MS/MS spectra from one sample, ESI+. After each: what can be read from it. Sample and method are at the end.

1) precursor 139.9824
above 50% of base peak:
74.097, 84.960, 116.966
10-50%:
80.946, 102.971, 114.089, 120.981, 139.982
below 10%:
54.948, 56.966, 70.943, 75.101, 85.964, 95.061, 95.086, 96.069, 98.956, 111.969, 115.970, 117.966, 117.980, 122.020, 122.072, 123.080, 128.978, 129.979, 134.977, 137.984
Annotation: Likely inorganic or metal-containing ion. Elutes at 1.7 min.

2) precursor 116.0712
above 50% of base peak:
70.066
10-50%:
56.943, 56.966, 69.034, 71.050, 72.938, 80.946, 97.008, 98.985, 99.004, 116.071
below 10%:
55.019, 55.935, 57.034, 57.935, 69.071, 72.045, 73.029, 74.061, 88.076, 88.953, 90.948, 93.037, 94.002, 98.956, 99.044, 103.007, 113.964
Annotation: Peaks explained: 71.050 C4H7O+, 70.066 C4H8N+, 69.034 C4H5O+. Ion C5H10NO2+, likely [M+H]+ of C5H9NO2; structure open. Much of the strong signal is not assigned to this ion. Elutes at 1.7 min.

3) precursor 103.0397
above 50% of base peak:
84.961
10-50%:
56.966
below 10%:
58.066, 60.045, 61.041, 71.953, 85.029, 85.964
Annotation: Ion C4H7O3+, likely [M+H]+ of C4H6O3; structure open. Much of the strong signal is not assigned to this ion. Elutes at 1.8 min.

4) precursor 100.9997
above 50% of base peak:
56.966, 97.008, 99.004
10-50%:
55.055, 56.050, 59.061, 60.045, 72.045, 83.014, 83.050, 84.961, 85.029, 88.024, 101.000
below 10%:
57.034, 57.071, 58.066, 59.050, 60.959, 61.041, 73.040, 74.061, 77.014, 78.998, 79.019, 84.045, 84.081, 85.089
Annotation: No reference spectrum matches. No confident formula. Elutes at 1.8 min.

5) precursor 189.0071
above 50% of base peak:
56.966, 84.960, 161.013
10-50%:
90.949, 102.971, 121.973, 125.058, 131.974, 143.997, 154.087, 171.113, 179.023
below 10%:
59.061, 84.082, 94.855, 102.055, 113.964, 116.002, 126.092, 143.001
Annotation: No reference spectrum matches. No confident formula. Losses from the precursor: CO to 161.013, C5H8O4 to 56.966. Elutes at 1.8 min.

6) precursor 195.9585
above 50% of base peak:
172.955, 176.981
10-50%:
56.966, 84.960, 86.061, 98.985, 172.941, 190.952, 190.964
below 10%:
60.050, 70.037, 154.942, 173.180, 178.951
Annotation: Likely inorganic or metal-containing ion. Elutes at 1.8 min.

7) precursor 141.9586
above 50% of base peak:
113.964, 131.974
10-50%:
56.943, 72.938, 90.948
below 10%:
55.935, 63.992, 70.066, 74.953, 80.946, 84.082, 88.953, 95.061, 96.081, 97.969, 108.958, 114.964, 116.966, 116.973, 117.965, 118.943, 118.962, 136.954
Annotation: Likely inorganic or metal-containing ion. Elutes at 1.8 min.

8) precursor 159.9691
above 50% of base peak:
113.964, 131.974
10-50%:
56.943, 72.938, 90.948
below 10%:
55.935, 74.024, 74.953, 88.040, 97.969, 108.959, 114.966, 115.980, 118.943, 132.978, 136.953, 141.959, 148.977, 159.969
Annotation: Likely inorganic or metal-containing ion. Elutes at 1.8 min.

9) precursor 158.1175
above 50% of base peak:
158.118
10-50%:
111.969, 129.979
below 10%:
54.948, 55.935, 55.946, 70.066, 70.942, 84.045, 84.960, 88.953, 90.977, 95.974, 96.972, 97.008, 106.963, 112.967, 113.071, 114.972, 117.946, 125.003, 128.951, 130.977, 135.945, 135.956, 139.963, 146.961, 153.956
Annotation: Best ion formula, uncertain: C8H16NO2+. The call may need more than this one scan. Elutes at 1.8 min.

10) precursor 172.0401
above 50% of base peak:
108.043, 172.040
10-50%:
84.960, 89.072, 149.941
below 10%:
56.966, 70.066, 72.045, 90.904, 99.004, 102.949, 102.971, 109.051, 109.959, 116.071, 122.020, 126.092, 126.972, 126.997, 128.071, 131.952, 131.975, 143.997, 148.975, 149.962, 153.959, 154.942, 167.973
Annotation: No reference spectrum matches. No confident formula. Elutes at 1.8 min.

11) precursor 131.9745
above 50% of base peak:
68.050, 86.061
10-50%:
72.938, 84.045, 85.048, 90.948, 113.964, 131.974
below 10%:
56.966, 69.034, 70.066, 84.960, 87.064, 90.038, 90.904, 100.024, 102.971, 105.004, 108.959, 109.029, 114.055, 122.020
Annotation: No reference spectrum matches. No confident formula. Losses from the precursor: H2O to 113.964. Elutes at 1.8 min.

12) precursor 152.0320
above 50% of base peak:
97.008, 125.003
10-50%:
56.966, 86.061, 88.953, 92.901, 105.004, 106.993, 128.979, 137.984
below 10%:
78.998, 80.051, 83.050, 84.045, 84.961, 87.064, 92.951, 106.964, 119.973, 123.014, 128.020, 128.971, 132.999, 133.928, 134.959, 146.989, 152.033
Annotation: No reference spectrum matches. No confident formula. Small ions: 84.045 C4H6NO+. Elutes at 1.8 min.

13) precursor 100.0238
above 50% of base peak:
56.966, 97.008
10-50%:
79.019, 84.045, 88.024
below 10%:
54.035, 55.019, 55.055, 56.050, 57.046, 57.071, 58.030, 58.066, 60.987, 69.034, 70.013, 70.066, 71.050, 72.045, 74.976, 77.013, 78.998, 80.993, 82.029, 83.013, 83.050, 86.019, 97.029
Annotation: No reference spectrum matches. No confident formula. Elutes at 1.8 min.

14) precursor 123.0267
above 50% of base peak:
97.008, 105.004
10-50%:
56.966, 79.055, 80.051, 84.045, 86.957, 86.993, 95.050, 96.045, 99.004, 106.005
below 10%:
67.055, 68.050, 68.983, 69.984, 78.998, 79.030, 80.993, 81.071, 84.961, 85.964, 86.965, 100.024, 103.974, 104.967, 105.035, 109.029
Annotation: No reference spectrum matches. No confident formula. Elutes at 1.9 min.

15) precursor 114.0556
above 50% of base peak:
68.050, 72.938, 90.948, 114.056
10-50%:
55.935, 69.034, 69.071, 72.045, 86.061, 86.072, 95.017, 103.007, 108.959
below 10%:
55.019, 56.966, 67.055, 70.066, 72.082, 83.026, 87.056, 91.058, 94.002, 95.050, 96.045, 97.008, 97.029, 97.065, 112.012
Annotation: Assigned ions: 86.061 C4H8NO+, 72.045 C3H6NO+, 69.034 C4H5O+, 68.050 C4H6N+, 55.019 C3H3O+. Composition C5H8NO2+; not identified further. Elutes at 1.9 min.

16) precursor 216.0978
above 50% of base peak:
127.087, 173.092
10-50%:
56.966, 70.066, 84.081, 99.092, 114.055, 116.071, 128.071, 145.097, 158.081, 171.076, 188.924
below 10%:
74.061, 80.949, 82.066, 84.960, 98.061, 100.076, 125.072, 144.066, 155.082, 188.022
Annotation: Assigned ions: 173.092 C7H13N2O3+, 171.076 C7H11N2O3+, 127.087 C6H11N2O+. Ion C8H14N3O4+, likely [M+H]+ of C8H13N3O4; structure open. Likely class: Carboxylic acids and derivatives. Elutes at 1.9 min.

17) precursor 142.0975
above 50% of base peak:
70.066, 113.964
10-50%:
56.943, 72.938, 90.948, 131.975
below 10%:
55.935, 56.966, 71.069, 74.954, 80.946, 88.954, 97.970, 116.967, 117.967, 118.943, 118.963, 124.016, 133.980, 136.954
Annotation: Composition C6H12N3O+; not identified further. Much of the strong signal is not assigned to this ion. Elutes at 1.9 min.

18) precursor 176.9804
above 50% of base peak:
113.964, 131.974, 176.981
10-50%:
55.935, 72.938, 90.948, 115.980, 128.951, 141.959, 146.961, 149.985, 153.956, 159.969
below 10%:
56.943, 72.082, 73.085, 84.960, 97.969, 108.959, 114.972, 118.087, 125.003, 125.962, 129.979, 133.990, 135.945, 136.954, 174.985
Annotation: Likely inorganic or metal-containing ion. Elutes at 1.9 min.

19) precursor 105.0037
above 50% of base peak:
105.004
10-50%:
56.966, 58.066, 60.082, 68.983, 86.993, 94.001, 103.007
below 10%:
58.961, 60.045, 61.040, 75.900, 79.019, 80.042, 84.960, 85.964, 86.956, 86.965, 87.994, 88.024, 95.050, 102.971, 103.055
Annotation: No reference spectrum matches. No confident formula. Losses from the precursor: H2O to 86.993, 2 H2O to 68.983. Elutes at 1.9 min.

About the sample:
Sample origin: Equus caballus
Material: blood plasma
Method: dd-MS2 acquisition
Data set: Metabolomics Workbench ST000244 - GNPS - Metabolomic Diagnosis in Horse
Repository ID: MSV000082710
